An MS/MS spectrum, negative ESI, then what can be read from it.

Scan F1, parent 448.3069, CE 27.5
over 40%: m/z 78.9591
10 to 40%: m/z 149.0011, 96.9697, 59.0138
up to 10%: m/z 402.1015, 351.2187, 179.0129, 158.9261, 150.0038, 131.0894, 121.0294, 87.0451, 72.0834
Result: By mass alone: 87.0451 C4H7O2-, 59.0138 C2H3O2-. No confident formula. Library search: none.

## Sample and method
Study organism: Scutellaria barbata
Instrument: Q Exactive
Study: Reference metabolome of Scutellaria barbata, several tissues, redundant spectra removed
